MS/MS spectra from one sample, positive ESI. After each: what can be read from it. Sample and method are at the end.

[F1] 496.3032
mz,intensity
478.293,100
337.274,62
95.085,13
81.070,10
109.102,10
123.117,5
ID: Losses from the precursor: H2O to 478.293. Ranked ion formulas (unconfirmed): C23H47NO8P+ (90% of fragment height); C28H43NNaO5+ (90% of fragment height). If right, neutral C23H46NO8P, [M+H]+. Under C23H47NO8P+: fragments: 478.293 C23H45NO7P+, 337.274 C21H37O3+, 123.117 C9H15+, 109.102 C8H13+, 95.085 C7H11+, 81.070 C6H9+. Eluted at 10.5 min.

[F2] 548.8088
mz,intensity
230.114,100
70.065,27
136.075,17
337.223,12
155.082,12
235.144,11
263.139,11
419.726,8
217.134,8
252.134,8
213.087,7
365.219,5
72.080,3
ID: Small ions: 155.082 C7H11N2O2+, 136.075 C8H10NO+, 70.065 C4H8N+. Often a marker: 136.075 (tyrosine immonium), 70.065 (proline immonium); isomers are possible. Eluted at 7.4 min.

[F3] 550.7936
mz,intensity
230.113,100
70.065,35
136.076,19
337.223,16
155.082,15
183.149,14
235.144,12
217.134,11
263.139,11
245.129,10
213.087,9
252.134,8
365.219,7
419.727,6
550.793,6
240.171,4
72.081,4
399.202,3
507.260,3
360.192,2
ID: Small ions: 155.082 C7H11N2O2+, 136.076 C8H10NO+, 70.065 C4H8N+. Often a marker: 136.076 (tyrosine immonium), 70.065 (proline immonium); isomers are possible. Eluted at 7.4 min.

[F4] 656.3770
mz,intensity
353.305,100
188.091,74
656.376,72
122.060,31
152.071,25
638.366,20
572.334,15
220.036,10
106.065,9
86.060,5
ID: Losses from the precursor: H2O to 638.366. Ranked ion formulas (unconfirmed): C30H59NO12P+ (100% of fragment height); C37H54NO9+ (100% of fragment height). If right, neutral C30H58NO12P, [M+H]+. Under C30H59NO12P+: peaks explained: 638.366 C30H57NO11P+, 572.334 C29H51NO8P+, 353.305 C22H41O3+, 220.036 C7H11NO5P+, 188.091 C8H14NO4+, 152.071 C8H10NO2+, 122.060 C7H8NO+, 106.065 C7H8N+, 86.060 C4H8NO+. Eluted at 13.3 min.

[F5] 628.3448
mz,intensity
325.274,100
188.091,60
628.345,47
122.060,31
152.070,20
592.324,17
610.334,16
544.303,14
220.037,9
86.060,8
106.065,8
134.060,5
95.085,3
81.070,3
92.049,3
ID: Likely formula C28H54NO12P ([M+H]+, ion C28H55NO12P+). Class: Glycerophospholipids. Confidence 0.85. Eluted at 12.2 min.
Peak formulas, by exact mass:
  86.060 C4H8NO+
  106.065 C7H8N+
  122.060 C7H8NO+
  134.060 C8H8NO+
  152.070 C8H10NO2+
  188.091 C8H14NO4+
  220.037 C7H11NO5P+
  325.274 C20H37O3+
  544.303 C27H47NO8P+ (CH8O4 lost)
  592.324 C28H51NO10P+ (2 H2O lost)
  610.334 C28H53NO11P+ (H2O lost)
  628.345 C28H55NO12P+ precursor
Candidates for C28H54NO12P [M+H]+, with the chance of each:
  CCCCCCCC=CCCCCCCCC(=O)OCC(O)COP(=O)(O)OCCNCC1(O)OCC(O)C(O)C1O (in silico) (0.09)
  CCCCCCCC=CCCCCCCCC(=O)OC(CO)COP(=O)(O)OCCNCC1(O)OCC(O)C(O)C1O (in silico) (0.04)
  not listed (0.87)

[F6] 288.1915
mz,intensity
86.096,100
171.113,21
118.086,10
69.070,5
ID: Tentatively Ile-Gly-Val, CCC(C)C(N)C(=O)NCC(=O)NC(C(=O)O)C(C)C or a related isomer (C13H25N3O4, [M+H]+). Class: Polypeptides. Confidence 0.55. Eluted at 3.3 min.
Peak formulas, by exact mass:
  69.070 C5H9+
  86.096 C5H12N+
  118.086 C5H12NO2+
  171.113 C8H15N2O2+
Candidates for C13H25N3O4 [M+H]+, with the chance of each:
  Ile-Gly-Val, CCC(C)C(N)C(=O)NCC(=O)NC(C(=O)O)C(C)C (0.55)
  Leu-Gly-Val, CC(C)CC(N)C(=O)NCC(=O)NC(C(=O)O)C(C)C (0.06)
  not listed (0.39)

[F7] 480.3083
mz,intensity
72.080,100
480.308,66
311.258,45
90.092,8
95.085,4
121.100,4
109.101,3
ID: Ranked ion formulas (unconfirmed): C23H47NO7P+ (100% of fragment height). Under C23H47NO7P+: assigned ions: 311.258 C19H35O3+, 121.100 C9H13+, 95.085 C7H11+, 90.092 C4H12NO+, 72.080 C4H10N+. Eluted at 12.1 min.

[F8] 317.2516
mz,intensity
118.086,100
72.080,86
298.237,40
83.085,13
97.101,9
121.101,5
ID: Composition C17H34NO4+; not identified further. The selected precursor is its M+1 isotope peak. Confidence 0.92. Eluted at 11.4 min.

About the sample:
Organism: Halomonas
Instrument: impact II
Sample: strain: McH1-25; medium: broth; extract: Lyophilized
Project: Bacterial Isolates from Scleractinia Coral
